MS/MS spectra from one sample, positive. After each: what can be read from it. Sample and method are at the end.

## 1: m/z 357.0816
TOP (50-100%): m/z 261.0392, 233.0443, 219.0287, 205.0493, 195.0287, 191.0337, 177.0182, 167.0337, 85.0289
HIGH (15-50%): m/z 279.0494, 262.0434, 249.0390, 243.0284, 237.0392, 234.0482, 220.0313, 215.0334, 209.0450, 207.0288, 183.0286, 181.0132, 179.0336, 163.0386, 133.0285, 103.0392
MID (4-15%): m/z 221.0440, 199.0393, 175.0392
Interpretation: Low-mass fragments fit 103.0392 C4H7O3+, 85.0289 C4H5O2+. Formula: undetermined. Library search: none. It comes off at 78 s.

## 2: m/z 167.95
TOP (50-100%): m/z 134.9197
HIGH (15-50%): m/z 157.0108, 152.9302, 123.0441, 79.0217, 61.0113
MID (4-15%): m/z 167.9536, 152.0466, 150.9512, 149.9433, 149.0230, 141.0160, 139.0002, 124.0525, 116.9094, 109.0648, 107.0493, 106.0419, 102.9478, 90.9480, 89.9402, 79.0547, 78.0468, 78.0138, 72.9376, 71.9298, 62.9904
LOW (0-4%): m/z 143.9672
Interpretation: Reads as inorganic or metal-containing ion. This scan alone may not settle the call. (p = 0.78). It comes off at 79 s.

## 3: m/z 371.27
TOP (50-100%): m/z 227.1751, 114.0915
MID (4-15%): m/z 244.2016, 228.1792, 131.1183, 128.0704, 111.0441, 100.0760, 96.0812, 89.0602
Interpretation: Low-mass fragments fit 89.0602 C4H9O2+. Formula: undetermined. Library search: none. It comes off at 79 s.

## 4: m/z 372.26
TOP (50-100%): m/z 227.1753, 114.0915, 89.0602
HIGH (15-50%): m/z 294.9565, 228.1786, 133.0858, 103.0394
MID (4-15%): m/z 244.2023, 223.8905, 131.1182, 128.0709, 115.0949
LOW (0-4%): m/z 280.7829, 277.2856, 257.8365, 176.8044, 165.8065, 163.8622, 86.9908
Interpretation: Low-mass fragments fit 103.0394 C4H7O3+, 89.0602 C4H9O2+. Often a marker: 89.0602 (polyethylene glycol unit); isomers are possible. Formula: undetermined. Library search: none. It comes off at 81 s.

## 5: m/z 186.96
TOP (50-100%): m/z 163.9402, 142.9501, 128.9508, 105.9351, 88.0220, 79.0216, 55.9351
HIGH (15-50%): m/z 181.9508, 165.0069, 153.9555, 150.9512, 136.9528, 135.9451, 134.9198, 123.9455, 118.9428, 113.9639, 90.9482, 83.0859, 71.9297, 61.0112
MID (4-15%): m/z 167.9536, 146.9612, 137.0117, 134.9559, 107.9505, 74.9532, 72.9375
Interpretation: Reads as inorganic or metal-containing ion. (p = 0.80). It comes off at 82 s.

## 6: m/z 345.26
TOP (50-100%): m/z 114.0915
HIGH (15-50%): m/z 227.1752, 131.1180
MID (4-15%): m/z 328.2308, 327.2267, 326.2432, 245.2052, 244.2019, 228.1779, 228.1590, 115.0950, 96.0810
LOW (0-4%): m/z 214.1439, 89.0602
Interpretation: Tentative composition C17H34N3O4+. The selected precursor is its M+1 isotope peak. (p = 0.68). It comes off at 84 s.

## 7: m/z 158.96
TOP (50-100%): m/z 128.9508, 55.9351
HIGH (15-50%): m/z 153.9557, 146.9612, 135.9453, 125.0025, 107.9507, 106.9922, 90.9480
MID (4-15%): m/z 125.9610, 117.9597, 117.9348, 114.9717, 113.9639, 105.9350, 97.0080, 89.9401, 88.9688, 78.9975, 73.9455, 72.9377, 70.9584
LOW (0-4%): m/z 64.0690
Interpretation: Reads as inorganic or metal-containing ion. (p = 0.80). It comes off at 84 s.

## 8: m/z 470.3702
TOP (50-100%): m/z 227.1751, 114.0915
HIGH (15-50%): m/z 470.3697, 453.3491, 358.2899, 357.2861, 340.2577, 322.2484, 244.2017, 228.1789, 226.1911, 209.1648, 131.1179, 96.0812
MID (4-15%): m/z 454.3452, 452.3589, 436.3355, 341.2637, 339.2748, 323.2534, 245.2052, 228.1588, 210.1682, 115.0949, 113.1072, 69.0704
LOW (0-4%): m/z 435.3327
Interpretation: Low-mass fragments fit 113.1072 C6H13N2+, 96.0812 C6H10N+. Formula: undetermined. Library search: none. It comes off at 85 s.

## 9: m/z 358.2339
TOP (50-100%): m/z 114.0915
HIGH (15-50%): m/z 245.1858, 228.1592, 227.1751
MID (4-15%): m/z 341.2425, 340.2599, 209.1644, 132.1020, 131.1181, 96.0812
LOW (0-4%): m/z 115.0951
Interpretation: Low-mass fragments fit 96.0812 C6H10N+. Formula: undetermined. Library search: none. It comes off at 86 s.

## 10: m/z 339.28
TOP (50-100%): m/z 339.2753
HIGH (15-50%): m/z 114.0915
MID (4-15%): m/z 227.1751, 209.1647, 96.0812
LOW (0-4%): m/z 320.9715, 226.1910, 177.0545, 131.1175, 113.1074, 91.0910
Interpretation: Low-mass fragments fit 113.1074 C6H13N2+, 96.0812 C6H10N+. Formula: undetermined. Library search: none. It comes off at 87 s.

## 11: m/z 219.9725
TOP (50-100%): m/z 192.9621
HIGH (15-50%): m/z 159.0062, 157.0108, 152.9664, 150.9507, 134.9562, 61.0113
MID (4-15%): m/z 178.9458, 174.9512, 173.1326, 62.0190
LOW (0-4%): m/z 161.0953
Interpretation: Reads as inorganic or metal-containing ion. (p = 0.80). It comes off at 88 s.

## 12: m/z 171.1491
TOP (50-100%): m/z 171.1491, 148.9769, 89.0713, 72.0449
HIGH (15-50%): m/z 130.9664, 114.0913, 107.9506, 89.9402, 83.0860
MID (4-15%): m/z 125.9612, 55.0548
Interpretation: Low-mass fragments fit 89.0713 C3H9N2O+, 83.0860 C6H11+, 72.0449 C3H6NO+, 55.0548 C4H7+. Formula: undetermined. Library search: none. It comes off at 90 s.

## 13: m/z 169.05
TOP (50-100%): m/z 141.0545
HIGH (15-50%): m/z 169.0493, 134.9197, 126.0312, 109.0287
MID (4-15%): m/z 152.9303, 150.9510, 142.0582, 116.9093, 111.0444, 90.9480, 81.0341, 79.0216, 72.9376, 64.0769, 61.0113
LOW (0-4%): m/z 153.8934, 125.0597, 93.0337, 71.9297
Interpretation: Low-mass fragments fit 81.0341 C5H5O+. Formula: undetermined. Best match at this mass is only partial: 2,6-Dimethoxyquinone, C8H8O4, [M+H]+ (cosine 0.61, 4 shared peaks). It comes off at 92 s.

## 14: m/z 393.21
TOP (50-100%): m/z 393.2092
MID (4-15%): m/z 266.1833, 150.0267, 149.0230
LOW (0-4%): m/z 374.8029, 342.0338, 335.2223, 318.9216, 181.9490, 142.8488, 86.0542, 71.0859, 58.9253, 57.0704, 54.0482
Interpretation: Low-mass fragments fit 71.0859 C5H11+, 57.0704 C4H9+. Formula: undetermined. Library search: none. It comes off at 93 s.

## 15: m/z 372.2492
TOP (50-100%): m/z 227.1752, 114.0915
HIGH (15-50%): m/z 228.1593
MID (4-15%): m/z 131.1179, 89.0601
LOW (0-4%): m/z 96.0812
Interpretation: Low-mass fragments fit 89.0601 C4H9O2+. Formula: undetermined. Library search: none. It comes off at 94 s.

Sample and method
Organism or sample type: Euphorbiaceae
Acquired on: Q-Exactive Plus
Study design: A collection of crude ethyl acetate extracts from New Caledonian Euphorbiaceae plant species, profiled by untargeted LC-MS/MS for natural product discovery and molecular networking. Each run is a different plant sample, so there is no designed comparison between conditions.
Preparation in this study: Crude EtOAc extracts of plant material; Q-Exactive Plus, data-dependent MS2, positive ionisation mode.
Material: plant crude extract
Setting: New Caledonia
Extract: ethyl acetate
Method: Q-Exactive Plus, ddMS2, positive mode
Dataset: New Caledonian Euphorbiaceae part1
